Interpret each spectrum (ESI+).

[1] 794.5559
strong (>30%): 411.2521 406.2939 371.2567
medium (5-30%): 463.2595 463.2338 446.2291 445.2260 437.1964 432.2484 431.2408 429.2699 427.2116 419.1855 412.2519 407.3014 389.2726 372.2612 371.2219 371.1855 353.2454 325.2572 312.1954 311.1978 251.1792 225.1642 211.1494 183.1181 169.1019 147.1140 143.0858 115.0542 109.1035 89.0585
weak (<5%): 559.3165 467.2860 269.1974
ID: Ion formula probably C48H76NO8+. Another ion of the same compound would help confirm this. Estimated probability 0.85. Retention time: 220 s.
Peak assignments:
  115.0542 C9H7+
  143.0858 C11H11+
  225.1642 C17H21+
  251.1792 C19H23+
  312.1954 C20H26NO2+
  371.1855 C22H27O5+
  371.2219 C23H31O4+
  371.2567 C24H35O3+
  406.2939 C24H40NO4+
  407.3014 C24H41NO4+•
  411.2521 C26H35O4+
  419.1855 C26H27O5+
  427.2116 C25H31O6+
  431.2408 C25H35O6+
  437.1964 C26H29O6+
  446.2291 C25H34O7+•

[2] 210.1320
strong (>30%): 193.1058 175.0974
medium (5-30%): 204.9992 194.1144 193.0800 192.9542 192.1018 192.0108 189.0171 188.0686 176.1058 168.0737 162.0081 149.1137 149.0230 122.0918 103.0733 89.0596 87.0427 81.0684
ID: Precursor loses NH3 to 193.1058. Fragments with one fitting formula: 89.0596 C4H9O2+. Often a marker: 89.0596 (polyethylene glycol unit); isomers are possible. Formula: undetermined. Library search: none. Retention time: 93 s.

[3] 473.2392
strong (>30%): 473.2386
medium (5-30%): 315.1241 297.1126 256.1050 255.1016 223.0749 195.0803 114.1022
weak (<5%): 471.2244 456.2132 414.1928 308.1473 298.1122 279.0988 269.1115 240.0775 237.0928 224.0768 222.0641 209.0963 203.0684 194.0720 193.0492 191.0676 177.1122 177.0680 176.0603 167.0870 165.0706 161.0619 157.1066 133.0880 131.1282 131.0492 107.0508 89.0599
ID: Fragments with one fitting formula: 114.1022 C5H12N3+, 89.0599 C4H9O2+. Formula: undetermined. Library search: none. Retention time: 156 s.

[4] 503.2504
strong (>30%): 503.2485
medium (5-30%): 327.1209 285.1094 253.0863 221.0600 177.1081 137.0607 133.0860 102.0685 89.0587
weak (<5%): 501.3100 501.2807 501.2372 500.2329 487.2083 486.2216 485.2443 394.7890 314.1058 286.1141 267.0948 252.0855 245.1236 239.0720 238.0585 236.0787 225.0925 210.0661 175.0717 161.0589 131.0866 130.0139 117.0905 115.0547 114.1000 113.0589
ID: Fragments with one fitting formula: 133.0860 C6H13O3+, 117.0905 C6H13O2+. Often a marker: 133.0860 (polyethylene glycol unit); isomers are possible. Formula: undetermined. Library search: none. Retention time: 159 s.

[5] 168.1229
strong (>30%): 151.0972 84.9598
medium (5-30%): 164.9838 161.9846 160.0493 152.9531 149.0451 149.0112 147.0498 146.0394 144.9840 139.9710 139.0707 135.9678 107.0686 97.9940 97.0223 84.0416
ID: Ion formula probably C6H18NO4+. Another ion of the same compound would help confirm this. Some main peaks are unassigned, so the spectrum may be mixed. Retention time: 118 s.

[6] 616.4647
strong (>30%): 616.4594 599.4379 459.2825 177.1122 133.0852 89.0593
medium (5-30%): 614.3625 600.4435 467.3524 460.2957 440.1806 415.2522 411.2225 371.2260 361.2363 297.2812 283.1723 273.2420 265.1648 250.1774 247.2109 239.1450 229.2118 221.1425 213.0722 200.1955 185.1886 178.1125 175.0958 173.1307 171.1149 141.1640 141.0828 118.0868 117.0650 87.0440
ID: Precursor loses NH3 to 599.4379. Fragments with one fitting formula: 141.1640 C10H21+, 133.0852 C6H13O3+, 117.0650 C4H9N2O2+, 89.0593 C4H9O2+, 87.0440 C4H7O2+. Often a marker: 133.0852 (polyethylene glycol unit), 89.0593 (polyethylene glycol unit); isomers are possible. Formula: undetermined. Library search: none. Retention time: 236 s.

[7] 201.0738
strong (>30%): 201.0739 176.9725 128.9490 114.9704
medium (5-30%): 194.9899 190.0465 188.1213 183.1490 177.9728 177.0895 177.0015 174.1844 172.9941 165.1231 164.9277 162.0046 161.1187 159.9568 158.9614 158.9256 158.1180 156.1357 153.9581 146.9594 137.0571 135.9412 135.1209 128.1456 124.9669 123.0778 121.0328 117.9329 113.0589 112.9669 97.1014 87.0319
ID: Precursor loses CH2O2 + H2O to 137.0571. Formula: undetermined. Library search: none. Retention time: 127 s.

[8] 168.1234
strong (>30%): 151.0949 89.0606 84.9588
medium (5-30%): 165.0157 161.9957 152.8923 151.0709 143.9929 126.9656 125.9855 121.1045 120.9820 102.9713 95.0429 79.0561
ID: Ion formula probably C6H18NO4+. This spectrum alone may not be enough to confirm it. Some main peaks are unassigned, so the spectrum may be mixed. Retention time: 76 s.

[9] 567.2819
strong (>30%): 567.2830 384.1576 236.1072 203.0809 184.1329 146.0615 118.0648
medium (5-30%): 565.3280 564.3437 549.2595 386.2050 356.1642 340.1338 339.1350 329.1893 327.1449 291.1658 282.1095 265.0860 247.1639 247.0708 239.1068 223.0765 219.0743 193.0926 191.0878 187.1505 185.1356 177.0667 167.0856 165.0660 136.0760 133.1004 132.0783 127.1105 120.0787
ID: Ion formula probably C30H39N4O7+. This spectrum alone may not be enough to confirm it. Estimated probability 0.65. Retention time: 197 s.
Peak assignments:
  118.0648 C8H8N+
  133.1004 C10H13+
  136.0760 C8H10NO+
  165.0660 C8H9N2O2+
  167.0856 C13H11+
  184.1329 C10H18NO2+
  193.0926 C5H13N4O4+
  203.0809 C11H11N2O2+
  236.1072 C16H14NO+
  239.1068 C16H15O2+
  247.0708 C12H11N2O4+
  247.1639 C11H23N2O4+
  265.0860 C17H13O3+
  282.1095 C14H18O6+•
  291.1658 C11H23N4O5+
  327.1449 C17H19N4O3+
  329.1893 C24H25O+
  356.1642 C24H22NO2+
  386.2050 C18H30N2O7+•
  567.2830 C30H39N4O7+ (precursor)

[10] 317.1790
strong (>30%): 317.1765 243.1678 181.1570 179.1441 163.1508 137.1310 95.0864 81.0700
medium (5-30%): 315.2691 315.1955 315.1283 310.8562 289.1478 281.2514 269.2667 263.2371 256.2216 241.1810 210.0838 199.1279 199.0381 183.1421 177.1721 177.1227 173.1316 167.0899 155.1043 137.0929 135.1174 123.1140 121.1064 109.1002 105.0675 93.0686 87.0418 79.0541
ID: Precursor loses C2H4 to 289.1478. Fragments with one fitting formula: 173.1316 C13H17+, 81.0700 C6H9+, 79.0541 C6H7+. Formula: undetermined. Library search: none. Retention time: 204 s.

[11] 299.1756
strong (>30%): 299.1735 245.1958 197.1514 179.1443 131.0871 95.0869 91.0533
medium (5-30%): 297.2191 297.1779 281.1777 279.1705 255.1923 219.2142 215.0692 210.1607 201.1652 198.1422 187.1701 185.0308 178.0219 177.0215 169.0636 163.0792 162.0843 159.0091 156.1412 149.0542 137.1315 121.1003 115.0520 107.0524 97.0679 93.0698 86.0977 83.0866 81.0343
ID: Ion formula probably C18H23N2O2+. Retention time: 200 s.

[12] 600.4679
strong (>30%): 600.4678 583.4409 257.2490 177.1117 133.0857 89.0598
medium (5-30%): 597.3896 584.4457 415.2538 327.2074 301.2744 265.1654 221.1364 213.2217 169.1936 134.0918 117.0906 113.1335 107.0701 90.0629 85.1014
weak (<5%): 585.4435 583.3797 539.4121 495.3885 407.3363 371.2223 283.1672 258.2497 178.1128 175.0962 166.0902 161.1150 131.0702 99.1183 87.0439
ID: [M+NH4]+ of C30H62O10; a weak lead is Polidocanol, CCCCCCCCCCCCOCCOCCOCCOCCOCCOCCOCCOCCOCCO or something close to it. Likely class: Organooxygen compounds. Estimated probability 0.57. Retention time: 277 s.
Peak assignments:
  85.1014 C6H13+
  89.0598 C4H9O2+
  107.0701 C4H11O3+
  117.0906 C6H13O2+
  131.0702 C6H11O3+
  133.0857 C6H13O3+
  175.0962 C8H15O4+
  177.1117 C8H17O4+
  213.2217 C14H29O+
  415.2538 C18H39O10+
  583.4409 C30H63O10+ loss of NH3
  600.4678 C30H66NO10+ (precursor)
Structure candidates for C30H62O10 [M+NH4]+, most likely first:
  Polidocanol, CCCCCCCCCCCCOCCOCCOCCOCCOCCOCCOCCOCCOCCO (0.57)
  not listed (0.43)

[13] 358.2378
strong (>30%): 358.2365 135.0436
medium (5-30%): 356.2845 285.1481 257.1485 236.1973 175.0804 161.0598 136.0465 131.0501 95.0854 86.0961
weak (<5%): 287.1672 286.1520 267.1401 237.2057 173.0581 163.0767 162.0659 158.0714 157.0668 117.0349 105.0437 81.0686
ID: Ion C22H32NO3+, likely [M+H]+ of C22H31NO3; structure open. A better scan would help confirm this. Estimated probability 0.77. Retention time: 308 s.
Peak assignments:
  86.0961 C5H12N+
  95.0854 C7H11+
  135.0436 C8H7O2+
  161.0598 C10H9O2+
  285.1481 C18H21O3+ loss of C4H11N
  358.2365 C22H32NO3+ (precursor)

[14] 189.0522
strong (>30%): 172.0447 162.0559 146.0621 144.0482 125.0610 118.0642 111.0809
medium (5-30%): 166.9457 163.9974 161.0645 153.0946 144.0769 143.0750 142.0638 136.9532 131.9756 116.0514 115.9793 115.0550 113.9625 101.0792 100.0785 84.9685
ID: Ion formula probably C9H10NaO3+. Another ion of the same compound would help confirm this. Some main peaks are unassigned, so the spectrum may be mixed. Retention time: 39 s.

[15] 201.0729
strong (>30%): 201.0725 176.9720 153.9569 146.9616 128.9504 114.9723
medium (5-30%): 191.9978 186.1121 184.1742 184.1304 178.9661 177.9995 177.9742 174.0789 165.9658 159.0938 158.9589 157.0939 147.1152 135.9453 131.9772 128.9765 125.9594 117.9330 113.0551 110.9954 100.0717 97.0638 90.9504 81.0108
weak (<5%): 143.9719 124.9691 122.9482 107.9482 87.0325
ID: Likely inorganic or metal-containing ion. Estimated probability 0.80. Retention time: 53 s.

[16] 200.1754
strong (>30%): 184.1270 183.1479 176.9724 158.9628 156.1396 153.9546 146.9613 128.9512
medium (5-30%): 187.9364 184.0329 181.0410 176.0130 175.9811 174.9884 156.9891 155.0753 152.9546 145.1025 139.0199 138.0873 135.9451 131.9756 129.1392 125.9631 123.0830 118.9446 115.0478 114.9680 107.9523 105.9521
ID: Composition C10H22N3O+; not identified further. A better scan would help confirm this. Some main peaks are unassigned, so the spectrum may be mixed. Retention time: 89 s.

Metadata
Source: Homo sapiens
Acquired on: maXis
Extract: 90% ethanol
Material: feces (swab extract)
Title: AMG 500 09202016
